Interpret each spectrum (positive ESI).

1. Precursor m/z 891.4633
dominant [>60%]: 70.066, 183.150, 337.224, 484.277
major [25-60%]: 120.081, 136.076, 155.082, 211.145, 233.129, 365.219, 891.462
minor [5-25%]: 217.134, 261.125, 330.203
Ion C45H63N8O11+, likely [M+H]+ of C45H62N8O11; structure open. Likely class: Carboxylic acids and derivatives. It comes off at 579 s.
Assigned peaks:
  70.066: C4H8N+
  120.081: C8H10N+
  136.076: C8H10NO+
  155.082: C7H11N2O2+
  183.150: C10H19N2O+
  211.145: C11H19N2O2+
  217.134: C13H17N2O+
  233.129: C13H17N2O2+
  261.125: C14H17N2O3+
  330.203: C15H28N3O5+
  891.462: precursor
Possible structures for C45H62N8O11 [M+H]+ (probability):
  CCC(C)C(NC(=O)C1CCCN1C(=O)CNC(=O)C1CCCN1C(=O)C(Cc1ccccc1)NC(=O)C1CCCN1C(=O)C(N)Cc1ccc(O)cc1)C(=O)NC(C(=O)O)C(C)O (in silico) (13%)
  not listed (87%)

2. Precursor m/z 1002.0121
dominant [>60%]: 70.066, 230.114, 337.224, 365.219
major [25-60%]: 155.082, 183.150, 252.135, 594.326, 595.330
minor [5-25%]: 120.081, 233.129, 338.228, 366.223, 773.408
Fragments with one fitting formula: 155.082 C7H11N2O2+, 120.081 C8H10N+. It comes off at 577 s.

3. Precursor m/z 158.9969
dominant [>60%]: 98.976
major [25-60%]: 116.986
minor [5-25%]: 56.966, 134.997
Likely inorganic or metal-containing ion. It comes off at 575 s.

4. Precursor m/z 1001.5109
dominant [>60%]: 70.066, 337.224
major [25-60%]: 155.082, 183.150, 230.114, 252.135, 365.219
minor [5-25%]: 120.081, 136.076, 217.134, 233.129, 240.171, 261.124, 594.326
[M+H]+ of C50H68N10O12; a weak lead is CCC(C)C(NC(=O)C1CCCN1C(=O)CNC(=O)C1CCCN1C(=O)C(Cc1ccccc1)NC(=O)C1CCCN1C(=O)C(N)Cc1ccc(O)cc1)C(=O)N1CCCC1C(=O)NC(CC(N)=O)C(=O)O or something close to it. It comes off at 580 s.
Assigned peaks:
  70.066: C4H8N+
  120.081: C8H10N+
  136.076: C8H10NO+
  155.082: C7H11N2O2+
  183.150: C10H19N2O+
  217.134: C13H17N2O+
  230.114: C9H16N3O4+
  233.129: C13H17N2O2+
  240.171: C12H22N3O2+
  252.135: C12H18N3O3+
  261.124: C14H17N2O3+
Possible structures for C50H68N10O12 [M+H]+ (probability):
  CCC(C)C(NC(=O)C1CCCN1C(=O)CNC(=O)C1CCCN1C(=O)C(Cc1ccccc1)NC(=O)C1CCCN1C(=O)C(N)Cc1ccc(O)cc1)C(=O)N1CCCC1C(=O)NC(CC(N)=O)C(=O)O (39%)
  not listed (61%)

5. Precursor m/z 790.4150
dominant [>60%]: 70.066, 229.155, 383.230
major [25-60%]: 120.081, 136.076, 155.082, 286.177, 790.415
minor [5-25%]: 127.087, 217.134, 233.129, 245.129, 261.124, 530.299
[M+H]+ of C41H55N7O9; probably CCC(C)C(NC(=O)C1CCCN1C(=O)CNC(=O)C1CCCN1C(=O)C(Cc1ccccc1)NC(=O)C1CCCN1C(=O)C(N)Cc1ccc(O)cc1)C(=O)O or a near isomer. It comes off at 574 s.
Assigned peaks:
  70.066: C4H8N+
  120.081: C8H10N+
  127.087: C6H11N2O+
  136.076: C8H10NO+
  155.082: C7H11N2O2+
  217.134: C13H17N2O+
  229.155: C11H21N2O3+
  233.129: C13H17N2O2+
  245.129: C14H17N2O2+
  261.124: C14H17N2O3+
  286.177: C13H24N3O4+
  530.299: C27H40N5O6+
  790.415: precursor
Possible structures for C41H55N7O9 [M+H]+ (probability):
  CCC(C)C(NC(=O)C1CCCN1C(=O)CNC(=O)C1CCCN1C(=O)C(Cc1ccccc1)NC(=O)C1CCCN1C(=O)C(N)Cc1ccc(O)cc1)C(=O)O (72%)
  not listed (28%)

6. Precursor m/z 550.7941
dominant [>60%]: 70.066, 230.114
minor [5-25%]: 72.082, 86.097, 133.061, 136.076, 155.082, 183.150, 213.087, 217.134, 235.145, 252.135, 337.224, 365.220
Fragments with one fitting formula: 155.082 C7H11N2O2+, 136.076 C8H10NO+, 86.097 C5H12N+. It comes off at 570 s.

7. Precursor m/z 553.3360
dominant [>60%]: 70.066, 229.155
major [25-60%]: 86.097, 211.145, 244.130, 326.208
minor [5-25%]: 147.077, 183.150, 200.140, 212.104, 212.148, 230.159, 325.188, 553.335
[M+H]+ of C26H44N6O7; a weak lead is CCC(C)C(NC(=O)C(N)CC(N)=O)C(=O)N1CCCC1C(=O)N1CCCC1C(=O)NC(CC(C)C)C(=O)O or something close to it. Likely class: Polypeptides. It comes off at 583 s.
Assigned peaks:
  70.066: C4H8N+
  86.097: C5H12N+
  147.077: C5H11N2O3+
  183.150: C10H19N2O+
  200.140: C9H18N3O2+
  211.145: C11H19N2O2+
  212.104: C9H14N3O3+
  229.155: C11H21N2O3+
  244.130: C10H18N3O4+
  325.188: C15H25N4O4+
  326.208: C16H28N3O4+
  553.335: precursor
Possible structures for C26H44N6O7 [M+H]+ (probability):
  CCC(C)C(NC(=O)C(N)CC(N)=O)C(=O)N1CCCC1C(=O)N1CCCC1C(=O)NC(CC(C)C)C(=O)O (13%)
  not listed (87%)

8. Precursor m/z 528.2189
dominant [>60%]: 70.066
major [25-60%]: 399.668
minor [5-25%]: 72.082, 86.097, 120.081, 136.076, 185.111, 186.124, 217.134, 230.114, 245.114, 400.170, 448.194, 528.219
Fragments with one fitting formula: 136.076 C8H10NO+, 120.081 C8H10N+. It comes off at 578 s.

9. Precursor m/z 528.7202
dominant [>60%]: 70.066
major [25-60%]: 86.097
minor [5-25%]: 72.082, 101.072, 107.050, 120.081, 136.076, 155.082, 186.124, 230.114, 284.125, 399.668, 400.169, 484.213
Fragments with one fitting formula: 155.082 C7H11N2O2+, 136.076 C8H10NO+, 120.081 C8H10N+, 107.050 C7H7O+, 101.072 C4H9N2O+, 86.097 C5H12N+. It comes off at 580 s.

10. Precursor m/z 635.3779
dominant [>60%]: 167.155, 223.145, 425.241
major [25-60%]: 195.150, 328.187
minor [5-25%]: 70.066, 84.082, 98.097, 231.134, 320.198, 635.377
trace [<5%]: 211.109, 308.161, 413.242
Ion C31H51N6O8+, likely [M+H]+ of C31H50N6O8; structure open. It comes off at 576 s.
Assigned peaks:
  70.066: C4H8N+
  84.082: C5H10N+
  98.097: C6H12N+
  167.155: C10H19N2+
  195.150: C11H19N2O+
  211.109: C10H15N2O3+
  223.145: C12H19N2O2+
  231.134: C10H19N2O4+
  320.198: C17H26N3O3+
  328.187: C15H26N3O5+
  425.241: C20H33N4O6+
  635.377: precursor

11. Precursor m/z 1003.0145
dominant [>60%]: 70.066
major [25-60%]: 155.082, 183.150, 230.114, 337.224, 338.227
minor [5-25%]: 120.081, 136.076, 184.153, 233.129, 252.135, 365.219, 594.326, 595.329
Fragments with one fitting formula: 155.082 C7H11N2O2+, 136.076 C8H10NO+, 120.081 C8H10N+. It comes off at 579 s.

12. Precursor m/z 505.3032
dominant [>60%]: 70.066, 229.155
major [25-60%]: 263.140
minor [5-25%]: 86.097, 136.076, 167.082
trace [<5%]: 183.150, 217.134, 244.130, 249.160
[M+H]+ of C26H40N4O6; a weak lead is CCC(C)C(NC(=O)C1CCCN1C(=O)C(NC(=O)C(N)Cc1ccc(O)cc1)C(C)CC)C(=O)O or something close to it. It comes off at 582 s.
Assigned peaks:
  70.066: C4H8N+
  86.097: C5H12N+
  136.076: C8H10NO+
  167.082: C8H11N2O2+
  229.155: C11H21N2O3+
  249.160: C14H21N2O2+
  263.140: C14H19N2O3+

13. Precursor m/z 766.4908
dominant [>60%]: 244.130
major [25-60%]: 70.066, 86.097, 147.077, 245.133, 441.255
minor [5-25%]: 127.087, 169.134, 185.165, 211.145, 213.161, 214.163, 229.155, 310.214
Tentative composition C37H65N8O9+. The selected precursor is its M+1 isotope peak. It comes off at 571 s.

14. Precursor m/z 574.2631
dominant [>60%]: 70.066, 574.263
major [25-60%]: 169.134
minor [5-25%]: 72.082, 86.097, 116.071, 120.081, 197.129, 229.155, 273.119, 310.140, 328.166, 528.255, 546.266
Fragments with one fitting formula: 169.134 C9H17N2O+, 120.081 C8H10N+, 116.071 C5H10NO2+, 86.097 C5H12N+. It comes off at 568 s.

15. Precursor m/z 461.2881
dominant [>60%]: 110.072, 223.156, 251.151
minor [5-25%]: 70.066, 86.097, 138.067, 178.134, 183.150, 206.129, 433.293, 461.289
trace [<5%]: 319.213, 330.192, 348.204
Ranked ion formulas (unconfirmed): C23H37N6O4+ 0.22. Fragments with one fitting formula: 138.067 C6H8N3O+, 110.072 C5H8N3+. It comes off at 581 s.

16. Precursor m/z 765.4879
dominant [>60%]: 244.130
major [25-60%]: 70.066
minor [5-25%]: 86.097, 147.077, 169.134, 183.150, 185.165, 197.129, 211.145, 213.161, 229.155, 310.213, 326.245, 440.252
Ion C37H65N8O9+, likely [M+H]+ of C37H64N8O9; structure open. It comes off at 571 s.
Assigned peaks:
  70.066: C4H8N+
  86.097: C5H12N+
  147.077: C5H11N2O3+
  169.134: C9H17N2O+
  183.150: C10H19N2O+
  185.165: C10H21N2O+
  197.129: C10H17N2O2+
  211.145: C11H19N2O2+
  213.161: C11H21N2O2+
  229.155: C11H21N2O3+
  244.130: C10H18N3O4+
  310.213: C16H28N3O3+
  326.245: C17H32N3O3+
  440.252: C20H34N5O6+

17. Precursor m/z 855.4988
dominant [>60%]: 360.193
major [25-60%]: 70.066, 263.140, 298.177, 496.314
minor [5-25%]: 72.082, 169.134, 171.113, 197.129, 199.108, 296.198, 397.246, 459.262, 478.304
[M+H]+ of C43H66N8O10; a weak lead is CC(C)C(NC(=O)C(NC(=O)C1CCCN1C(=O)C(N)C(C)O)C(C)C)C(=O)NC(C(=O)N1CCCC1C(=O)N1CCCC1C(=O)NC(Cc1ccccc1)C(=O)O)C(C)C or something close to it. Likely class: Polypeptides. It comes off at 577 s.
Assigned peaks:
  70.066: C4H8N+
  72.082: C4H10N+
  169.134: C9H17N2O+
  171.113: C8H15N2O2+
  197.129: C10H17N2O2+
  199.108: C9H15N2O3+
  263.140: C14H19N2O3+
  296.198: C15H26N3O3+
  298.177: C14H24N3O4+
  360.193: C19H26N3O4+
Possible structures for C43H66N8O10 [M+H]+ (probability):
  CC(C)C(NC(=O)C(NC(=O)C1CCCN1C(=O)C(N)C(C)O)C(C)C)C(=O)NC(C(=O)N1CCCC1C(=O)N1CCCC1C(=O)NC(Cc1ccccc1)C(=O)O)C(C)C (51%)
  not listed (49%)

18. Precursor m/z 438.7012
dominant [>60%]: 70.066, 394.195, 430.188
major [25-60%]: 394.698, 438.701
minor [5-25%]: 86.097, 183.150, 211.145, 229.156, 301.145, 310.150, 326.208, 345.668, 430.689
Fragments with one fitting formula: 86.097 C5H12N+. It comes off at 578 s.

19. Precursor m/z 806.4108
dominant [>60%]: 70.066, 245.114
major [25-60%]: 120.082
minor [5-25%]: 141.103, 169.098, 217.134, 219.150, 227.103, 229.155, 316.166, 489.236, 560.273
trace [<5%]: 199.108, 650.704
[M+H]+ of C41H55N7O10; probably CC(NC(=O)C(NC(=O)C(N)Cc1ccccc1)C(C)C)C(=O)N1CCCC1C(=O)NC(Cc1ccccc1)C(=O)N1CCCC1C(=O)NC(CCC(=O)O)C(=O)O or a near isomer. Likely class: Carboxylic acids and derivatives. It comes off at 573 s.
Assigned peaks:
  70.066: C4H8N+
  120.082: C8H10N+
  141.103: C7H13N2O+
  169.098: C8H13N2O2+
  199.108: C9H15N2O3+
  217.134: C13H17N2O+
  219.150: C13H19N2O+
  227.103: C10H15N2O4+
  229.155: C11H21N2O3+
  245.114: C10H17N2O5+
  316.166: C17H22N3O3+
  489.236: C24H33N4O7+
  560.273: C27H38N5O8+
Possible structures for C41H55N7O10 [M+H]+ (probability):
  CC(NC(=O)C(NC(=O)C(N)Cc1ccccc1)C(C)C)C(=O)N1CCCC1C(=O)NC(Cc1ccccc1)C(=O)N1CCCC1C(=O)NC(CCC(=O)O)C(=O)O (73%)
  not listed (27%)

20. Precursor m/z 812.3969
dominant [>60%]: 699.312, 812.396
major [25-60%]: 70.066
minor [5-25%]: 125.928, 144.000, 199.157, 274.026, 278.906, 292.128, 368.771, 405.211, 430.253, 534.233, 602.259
[M+Na]+ of C41H55N7O9; a weak lead is CCC(C)C(NC(=O)C1CCCN1C(=O)CNC(=O)C1CCCN1C(=O)C(Cc1ccccc1)NC(=O)C1CCCN1C(=O)C(N)Cc1ccc(O)cc1)C(=O)O or something close to it. This scan alone may not settle the call. It comes off at 572 s.
Assigned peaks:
  70.066: C4H8N+
  292.128: C12H19N3NaO4+
  534.233: C23H32N7O8+
  602.259: C27H36N7O9+
  699.312: C35H44N6NaO8+
  812.396: precursor
Possible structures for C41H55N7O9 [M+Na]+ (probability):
  CCC(C)C(NC(=O)C1CCCN1C(=O)CNC(=O)C1CCCN1C(=O)C(Cc1ccccc1)NC(=O)C1CCCN1C(=O)C(N)Cc1ccc(O)cc1)C(=O)O (52%)
  CC(C)CC(NC(=O)C1CCCN1C(=O)CNC(=O)C1CCCN1C(=O)C(Cc1ccccc1)NC(=O)C1CCCN1C(=O)C(N)Cc1ccc(O)cc1)C(=O)O (in silico) (3%)
  not listed (45%)

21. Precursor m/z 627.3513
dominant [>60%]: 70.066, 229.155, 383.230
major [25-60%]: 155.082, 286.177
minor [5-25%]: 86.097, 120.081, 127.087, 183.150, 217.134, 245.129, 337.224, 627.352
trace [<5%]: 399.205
[M+H]+ of C32H46N6O7; a weak lead is Isoleucine, L-prolyl-phenylalanyl-prolylglycyl-prolyl-, CCC(C)C(NC(=O)C1CCCN1C(=O)CNC(=O)C1CCCN1C(=O)C(Cc1ccccc1)NC(=O)C1CCCN1)C(=O)O or something close to it. Likely class: Polypeptides. It comes off at 583 s.
Assigned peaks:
  70.066: C4H8N+
  86.097: C5H12N+
  120.081: C8H10N+
  127.087: C6H11N2O+
  155.082: C7H11N2O2+
  183.150: C10H19N2O+
  217.134: C13H17N2O+
  229.155: C11H21N2O3+
  245.129: C14H17N2O2+
  286.177: C13H24N3O4+
  383.230: C18H31N4O5+
  399.205: C21H27N4O4+
  627.352: precursor
Possible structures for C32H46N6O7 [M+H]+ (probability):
  Isoleucine, L-prolyl-phenylalanyl-prolylglycyl-prolyl-, CCC(C)C(NC(=O)C1CCCN1C(=O)CNC(=O)C1CCCN1C(=O)C(Cc1ccccc1)NC(=O)C1CCCN1)C(=O)O (53%)
  CC(C)CC(NC(=O)C1CCCN1C(=O)CNC(=O)C1CCCN1C(=O)C(Cc1ccccc1)NC(=O)C1CCCN1)C(=O)O (in silico) (3%)
  not listed (44%)

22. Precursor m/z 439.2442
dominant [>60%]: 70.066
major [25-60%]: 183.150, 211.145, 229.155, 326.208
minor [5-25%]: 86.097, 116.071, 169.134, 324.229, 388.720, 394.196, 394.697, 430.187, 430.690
Fragments with one fitting formula: 169.134 C9H17N2O+, 116.071 C5H10NO2+, 86.097 C5H12N+. It comes off at 580 s.

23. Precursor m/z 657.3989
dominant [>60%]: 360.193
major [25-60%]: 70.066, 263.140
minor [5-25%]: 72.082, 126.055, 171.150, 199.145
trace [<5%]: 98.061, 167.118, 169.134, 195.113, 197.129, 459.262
[M+H]+ of C34H52N6O7; a weak lead is CC(C)C(N)C(=O)NC(C(=O)NC(C(=O)N1CCCC1C(=O)N1CCCC1C(=O)NC(Cc1ccccc1)C(=O)O)C(C)C)C(C)C or something close to it. Likely class: Polypeptides. It comes off at 575 s.
Assigned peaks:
  70.066: C4H8N+
  72.082: C4H10N+
  126.055: C6H8NO2+
  171.150: C9H19N2O+
  199.145: C10H19N2O2+
  263.140: C14H19N2O3+
  360.193: C19H26N3O4+
Possible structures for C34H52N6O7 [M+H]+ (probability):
  CC(C)C(N)C(=O)NC(C(=O)NC(C(=O)N1CCCC1C(=O)N1CCCC1C(=O)NC(Cc1ccccc1)C(=O)O)C(C)C)C(C)C (68%)
  not listed (32%)

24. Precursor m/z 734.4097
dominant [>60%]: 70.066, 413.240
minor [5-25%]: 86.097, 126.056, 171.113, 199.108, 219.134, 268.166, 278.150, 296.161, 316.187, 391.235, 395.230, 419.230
Tentative composition C35H56N7O10+. It comes off at 577 s.
Assigned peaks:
  70.066: C4H8N+
  86.097: C5H12N+
  126.056: C6H8NO2+
  171.113: C8H15N2O2+
  199.108: C9H15N2O3+
  219.134: C9H19N2O4+
  268.166: C13H22N3O3+
  278.150: C14H20N3O3+
  296.161: C14H22N3O4+
  316.187: C14H26N3O5+

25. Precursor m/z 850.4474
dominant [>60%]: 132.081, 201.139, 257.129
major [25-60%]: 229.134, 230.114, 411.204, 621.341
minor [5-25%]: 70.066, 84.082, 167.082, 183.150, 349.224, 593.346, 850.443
Tentative composition C42H60N9O10+. It comes off at 576 s.
Assigned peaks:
  70.066: C4H8N+
  84.082: C5H10N+
  132.081: C9H10N+
  167.082: C8H11N2O2+
  183.150: C10H19N2O+
  201.139: C13H17N2+
  229.134: C14H17N2O+
  230.114: C9H16N3O4+
  257.129: C15H17N2O2+
  850.443: precursor

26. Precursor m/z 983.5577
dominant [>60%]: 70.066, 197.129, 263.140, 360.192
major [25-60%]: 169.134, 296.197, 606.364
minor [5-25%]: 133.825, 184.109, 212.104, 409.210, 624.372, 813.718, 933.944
Ion C48H75N10O12+, likely [M+H]+ of C48H74N10O12; structure open. This scan alone may not settle the call. It comes off at 573 s.
Assigned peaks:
  70.066: C4H8N+
  169.134: C9H17N2O+
  184.109: C8H14N3O2+
  197.129: C10H17N2O2+
  212.104: C9H14N3O3+
  263.140: C14H19N2O3+
  296.197: C15H26N3O3+
  360.192: C19H26N3O4+

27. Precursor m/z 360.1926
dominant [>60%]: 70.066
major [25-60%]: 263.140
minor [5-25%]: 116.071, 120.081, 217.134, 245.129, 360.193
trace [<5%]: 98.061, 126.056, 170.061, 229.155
[M+H]+ of C19H25N3O4; a weak lead is Pro-Pro-Phe, O=C(O)C(Cc1ccccc1)NC(=O)C1CCCN1C(=O)C1CCCN1 or something close to it. Likely class: Polypeptides. It comes off at 573 s.
Assigned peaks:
  70.066: C4H8N+
  116.071: C5H10NO2+
  120.081: C8H10N+
  217.134: C13H17N2O+
  229.155: C11H21N2O3+
  245.129: C14H17N2O2+
  263.140: C14H19N2O3+ loss of C5H7NO
  360.193: precursor
Possible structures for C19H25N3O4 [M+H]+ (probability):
  Pro-Pro-Phe, O=C(O)C(Cc1ccccc1)NC(=O)C1CCCN1C(=O)C1CCCN1 (35%)
  Pro-Phe-Pro, O=C(NC(Cc1ccccc1)C(=O)N1CCCC1C(=O)O)C1CCCN1 (4%)
  not listed (61%)

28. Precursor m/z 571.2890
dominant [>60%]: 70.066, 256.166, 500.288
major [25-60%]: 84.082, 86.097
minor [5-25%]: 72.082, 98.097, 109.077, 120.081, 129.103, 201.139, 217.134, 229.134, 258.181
Fragments with one fitting formula: 129.103 C6H13N2O+, 120.081 C8H10N+, 109.077 C6H9N2+, 98.097 C6H12N+, 86.097 C5H12N+, 84.082 C5H10N+. It comes off at 583 s.

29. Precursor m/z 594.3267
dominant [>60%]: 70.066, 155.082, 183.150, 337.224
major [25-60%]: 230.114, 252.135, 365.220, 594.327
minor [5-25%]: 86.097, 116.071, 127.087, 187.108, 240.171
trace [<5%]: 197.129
[M+H]+ of C27H43N7O8; a weak lead is CCC(C)C(NC(=O)C1CCCN1C(=O)CNC(=O)C1CCCN1)C(=O)N1CCCC1C(=O)NC(CC(N)=O)C(=O)O or something close to it. It comes off at 580 s.
Assigned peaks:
  70.066: C4H8N+
  86.097: C5H12N+
  116.071: C5H10NO2+
  127.087: C6H11N2O+
  155.082: C7H11N2O2+
  183.150: C10H19N2O+
  187.108: C8H15N2O3+
  197.129: C10H17N2O2+
  230.114: C9H16N3O4+
  240.171: C12H22N3O2+
  252.135: C12H18N3O3+
  365.220: C18H29N4O4+
  594.327: precursor
Possible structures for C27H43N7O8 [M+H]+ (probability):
  CCC(C)C(NC(=O)C1CCCN1C(=O)CNC(=O)C1CCCN1)C(=O)N1CCCC1C(=O)NC(CC(N)=O)C(=O)O (35%)
  not listed (65%)

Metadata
Sample origin: Pseudomonas fluorescens
Instrument: Q Exactive
Preparation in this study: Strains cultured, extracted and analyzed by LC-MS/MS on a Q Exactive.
Run details: strain: PgKB31
Dataset: Tiny Earth JGI strains Batch 1
